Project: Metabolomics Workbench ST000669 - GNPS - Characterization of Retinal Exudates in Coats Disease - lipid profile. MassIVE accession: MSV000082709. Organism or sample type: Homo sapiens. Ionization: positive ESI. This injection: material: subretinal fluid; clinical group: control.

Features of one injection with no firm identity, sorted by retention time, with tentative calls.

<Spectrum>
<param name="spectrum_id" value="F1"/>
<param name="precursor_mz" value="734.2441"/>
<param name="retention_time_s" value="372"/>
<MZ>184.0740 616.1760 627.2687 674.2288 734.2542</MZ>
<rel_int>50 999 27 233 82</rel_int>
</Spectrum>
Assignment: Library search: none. Candidate ion formulas, none certain: C35H44NO14S+ (100% of fragment height). Precursor loses C2H4O2 to 674.2288.

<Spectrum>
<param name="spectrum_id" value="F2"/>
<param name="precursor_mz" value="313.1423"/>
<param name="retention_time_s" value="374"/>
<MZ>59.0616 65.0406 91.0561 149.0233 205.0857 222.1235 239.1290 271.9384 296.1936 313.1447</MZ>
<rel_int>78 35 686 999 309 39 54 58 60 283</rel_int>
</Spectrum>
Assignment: Likely Benzyl butyl phthalate, CCCCOC(=O)c1ccccc1C(=O)OCc1ccccc1 or a close isomer (C19H20O4, [M+H]+).
Candidates for C19H20O4 [M+H]+, with the chance of each: Benzyl butyl phthalate, CCCCOC(=O)c1ccccc1C(=O)OCc1ccccc1 0.44 | something else 0.56

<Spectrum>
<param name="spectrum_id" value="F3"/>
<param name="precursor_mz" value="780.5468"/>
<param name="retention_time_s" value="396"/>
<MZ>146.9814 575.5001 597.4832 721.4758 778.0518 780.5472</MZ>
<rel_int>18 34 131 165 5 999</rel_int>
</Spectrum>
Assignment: Fragments: 721.4758 C39H71NaO8P+, 146.9814 C2H5NaO4P+. Ion C42H80NNaO8P+, likely [M+Na]+ of C42H80NO8P; structure open.

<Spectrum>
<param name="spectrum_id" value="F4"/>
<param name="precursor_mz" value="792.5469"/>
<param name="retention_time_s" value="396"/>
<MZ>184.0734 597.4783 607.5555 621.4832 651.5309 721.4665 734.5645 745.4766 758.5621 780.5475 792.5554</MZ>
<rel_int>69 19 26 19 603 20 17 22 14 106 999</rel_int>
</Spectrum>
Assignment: Best ion formula, uncertain: C45H79NO8P+.

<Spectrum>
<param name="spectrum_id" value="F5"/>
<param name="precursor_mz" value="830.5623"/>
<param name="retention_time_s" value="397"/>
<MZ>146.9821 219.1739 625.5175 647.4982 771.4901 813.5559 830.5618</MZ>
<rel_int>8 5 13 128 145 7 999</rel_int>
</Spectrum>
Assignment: Fragment formulas: 771.4901 C43H73NaO8P+, 146.9821 C2H5NaO4P+. Ion C46H82NNaO8P+, likely [M+Na]+ of C46H82NO8P; structure open. Class: Glycerophospholipids.

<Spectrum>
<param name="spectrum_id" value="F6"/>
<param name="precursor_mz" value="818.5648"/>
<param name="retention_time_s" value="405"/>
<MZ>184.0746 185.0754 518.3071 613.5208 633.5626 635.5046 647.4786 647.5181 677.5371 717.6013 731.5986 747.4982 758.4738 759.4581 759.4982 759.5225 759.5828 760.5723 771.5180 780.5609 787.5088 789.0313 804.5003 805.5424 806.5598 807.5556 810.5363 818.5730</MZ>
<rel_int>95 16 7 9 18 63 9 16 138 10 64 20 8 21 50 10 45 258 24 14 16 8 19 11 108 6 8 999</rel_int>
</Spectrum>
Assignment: Assigned ions: 780.5609 C44H79NO8P+, 759.4982 C44H72O8P+, 747.4982 C43H72O8P+, 647.5181 C40H72O4P+. Best ion formula, uncertain: C47H81NO8P+.

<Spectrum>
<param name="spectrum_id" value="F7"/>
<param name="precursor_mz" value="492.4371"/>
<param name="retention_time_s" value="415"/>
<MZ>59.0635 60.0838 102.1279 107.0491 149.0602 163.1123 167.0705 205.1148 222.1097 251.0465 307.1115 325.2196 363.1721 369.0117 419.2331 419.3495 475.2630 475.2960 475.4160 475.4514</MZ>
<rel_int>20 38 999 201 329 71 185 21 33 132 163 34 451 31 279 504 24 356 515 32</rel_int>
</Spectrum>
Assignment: Fragments: 475.4160 C31H55O3+, 419.3495 C27H47O3+, 167.0705 C9H11O3+, 163.1123 C11H15O+, 149.0602 C9H9O2+, 107.0491 C7H7O+. Best ion formula, uncertain: C31H58NO3+.

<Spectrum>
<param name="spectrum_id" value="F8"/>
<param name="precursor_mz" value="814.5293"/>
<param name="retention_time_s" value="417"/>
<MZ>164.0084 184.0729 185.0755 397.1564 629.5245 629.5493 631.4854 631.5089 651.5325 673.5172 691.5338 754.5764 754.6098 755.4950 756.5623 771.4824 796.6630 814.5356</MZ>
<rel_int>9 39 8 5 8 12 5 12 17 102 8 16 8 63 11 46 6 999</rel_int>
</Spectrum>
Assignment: Best ion formula, uncertain: C45H78NNaO8P+.

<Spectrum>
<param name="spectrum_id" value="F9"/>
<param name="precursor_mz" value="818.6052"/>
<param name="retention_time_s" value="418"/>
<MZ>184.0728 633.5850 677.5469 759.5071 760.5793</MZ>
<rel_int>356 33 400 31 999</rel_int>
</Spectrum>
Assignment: Tentatively the lipid PC O-40:7 (C48H84NO7P, [M+H]+).

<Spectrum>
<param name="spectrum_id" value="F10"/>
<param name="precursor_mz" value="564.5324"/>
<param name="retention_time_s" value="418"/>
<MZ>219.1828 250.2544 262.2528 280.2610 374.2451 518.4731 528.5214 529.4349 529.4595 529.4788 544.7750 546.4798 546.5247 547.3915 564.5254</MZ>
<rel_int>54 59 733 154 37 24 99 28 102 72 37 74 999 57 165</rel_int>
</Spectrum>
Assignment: Fragments: 546.5247 C36H68NO2+, 280.2610 C18H34NO+, 262.2528 C18H32N+, 250.2544 C17H32N+. Tentatively the lipid Cer 36:2;O2 (C36H69NO3, [M+H]+).

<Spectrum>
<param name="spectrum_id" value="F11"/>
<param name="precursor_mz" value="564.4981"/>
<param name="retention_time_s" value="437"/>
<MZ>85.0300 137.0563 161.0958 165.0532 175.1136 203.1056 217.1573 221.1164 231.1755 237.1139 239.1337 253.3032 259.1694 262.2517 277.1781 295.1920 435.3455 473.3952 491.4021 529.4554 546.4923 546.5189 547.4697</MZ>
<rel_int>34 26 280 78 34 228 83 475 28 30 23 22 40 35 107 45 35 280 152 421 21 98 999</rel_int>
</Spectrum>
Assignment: Ion C35H66NO4+, likely [M+NH4]+ of C35H62O4; structure open. A better scan would help confirm this.
Candidates for C35H62O4 [M+NH4]+, with the chance of each: CCCCCCCCCCCCCCCCCCOC(=O)CC(O)c1cc(C(C)(C)C)c(O)c(C(C)(C)C)c1 0.23 | CCCCCCCCCCCCCCCCCCOC(=O)C(CO)c1cc(C(C)(C)C)c(O)c(C(C)(C)C)c1 0.03 | CCCCCCCCCCCCCCCCCCOC(=O)C(O)Cc1cc(C(C)(C)C)c(O)c(C(C)(C)C)c1 0.03 | CCCCCCCCCCCCCCCCCCOC(=O)CCc1cc(C(C)(C)C)c(OO)c(C(C)(C)C)c1 0.03 | something else 0.68

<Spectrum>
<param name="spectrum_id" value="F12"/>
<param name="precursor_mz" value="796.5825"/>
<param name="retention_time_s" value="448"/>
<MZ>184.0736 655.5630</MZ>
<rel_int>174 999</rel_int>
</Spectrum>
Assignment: Best ion formula, uncertain: C45H83NO8P+.

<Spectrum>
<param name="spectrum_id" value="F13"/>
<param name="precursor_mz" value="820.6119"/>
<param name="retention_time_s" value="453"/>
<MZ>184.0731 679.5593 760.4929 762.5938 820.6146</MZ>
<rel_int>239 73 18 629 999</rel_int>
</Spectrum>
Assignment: Likely the lipid PC O-40:6 (C48H86NO7P, [M+H]+).

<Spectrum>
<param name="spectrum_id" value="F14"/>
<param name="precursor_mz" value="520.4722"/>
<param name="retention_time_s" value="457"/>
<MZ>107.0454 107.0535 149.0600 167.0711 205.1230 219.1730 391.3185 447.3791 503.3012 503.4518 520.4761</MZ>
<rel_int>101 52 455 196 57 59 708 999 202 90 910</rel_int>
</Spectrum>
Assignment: Main product ions: 447.3791 C29H51O3+, 391.3185 C25H43O3+, 167.0711 C9H11O3+, 149.0600 C9H9O2+. [M+NH4]+ of C33H58O3; a weak lead is hexadecyl 3-(3,5-ditert-butyl-4-hydroxyphenyl)propanoate, CCCCCCCCCCCCCCCCOC(=O)CCc1cc(C(C)(C)C)c(O)c(C(C)(C)C)c1 or something close to it.
Candidates for C33H58O3 [M+NH4]+, with the chance of each: hexadecyl 3-(3,5-ditert-butyl-4-hydroxyphenyl)propanoate, CCCCCCCCCCCCCCCCOC(=O)CCc1cc(C(C)(C)C)c(O)c(C(C)(C)C)c1 0.61 | hexadecyl 3-(2,3-ditert-butyl-4-hydroxyphenyl)propanoate, CCCCCCCCCCCCCCCCOC(=O)CCc1ccc(O)c(C(C)(C)C)c1C(C)(C)C 0.07 | something else 0.32

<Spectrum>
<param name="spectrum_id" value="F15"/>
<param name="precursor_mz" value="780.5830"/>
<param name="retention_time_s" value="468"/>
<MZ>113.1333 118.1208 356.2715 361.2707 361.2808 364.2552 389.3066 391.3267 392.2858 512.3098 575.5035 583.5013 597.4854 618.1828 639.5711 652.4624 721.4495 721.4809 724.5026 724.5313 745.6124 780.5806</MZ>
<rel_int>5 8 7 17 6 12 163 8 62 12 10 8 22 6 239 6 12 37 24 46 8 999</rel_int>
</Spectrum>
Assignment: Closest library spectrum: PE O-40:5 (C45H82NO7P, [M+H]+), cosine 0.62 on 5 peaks; too weak to name it. No formula scored well. Precursor loses C2H8NO4P to 639.5711.

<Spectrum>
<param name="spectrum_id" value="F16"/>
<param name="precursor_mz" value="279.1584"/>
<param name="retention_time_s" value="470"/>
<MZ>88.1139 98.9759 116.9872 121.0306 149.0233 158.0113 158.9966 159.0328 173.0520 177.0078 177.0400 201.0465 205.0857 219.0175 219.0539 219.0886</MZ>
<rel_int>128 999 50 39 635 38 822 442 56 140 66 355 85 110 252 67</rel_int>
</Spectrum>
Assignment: Probably not a sample metabolite as such: calcium adduct ion, CaC10H27N2O4+.

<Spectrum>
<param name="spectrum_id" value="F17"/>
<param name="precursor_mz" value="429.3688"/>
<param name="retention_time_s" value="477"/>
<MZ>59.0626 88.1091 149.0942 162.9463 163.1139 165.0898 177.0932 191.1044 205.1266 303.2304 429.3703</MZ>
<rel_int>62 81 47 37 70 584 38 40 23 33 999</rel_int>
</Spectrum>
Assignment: Best ion formula, uncertain: C29H49O2+. This spectrum alone may not be enough to confirm it.
Candidates for C29H48O2 [M+H]+, with the chance of each: CCC(CCC(C)C1CCC2C3C(=O)C=C4CC(O)CCC4(C)C3CCC12C)C(C)C 0.19 | Stigmastane-3,6-dione, CCC(CCC(C)C1CCC2C3CC(=O)C4CC(=O)CCC4(C)C3CCC12C)C(C)C 0.03 | CCC(CCC(C)C1CCC2C3C(C=O)=C4CC(O)CCC4(C)C3CCC12C)C(C)C 0.03 | something else 0.75

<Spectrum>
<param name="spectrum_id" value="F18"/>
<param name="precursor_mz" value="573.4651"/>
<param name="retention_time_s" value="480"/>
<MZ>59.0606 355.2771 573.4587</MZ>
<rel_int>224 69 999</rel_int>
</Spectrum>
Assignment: Best ion formula, uncertain: C35H66KO3+. Another ion of the same compound would help confirm this.

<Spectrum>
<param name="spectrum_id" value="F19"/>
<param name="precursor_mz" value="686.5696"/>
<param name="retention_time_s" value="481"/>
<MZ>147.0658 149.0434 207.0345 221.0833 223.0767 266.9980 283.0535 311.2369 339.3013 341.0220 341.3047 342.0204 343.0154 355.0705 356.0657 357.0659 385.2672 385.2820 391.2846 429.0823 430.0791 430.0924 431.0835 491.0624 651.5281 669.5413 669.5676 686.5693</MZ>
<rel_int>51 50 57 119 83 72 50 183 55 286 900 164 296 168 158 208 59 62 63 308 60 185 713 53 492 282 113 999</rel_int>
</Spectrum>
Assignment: Assigned ions: 669.5413 C43H73O5+, 341.3047 C21H41O3+. Ion C43H76NO5+, likely [M+NH4]+ of C43H72O5; structure open.
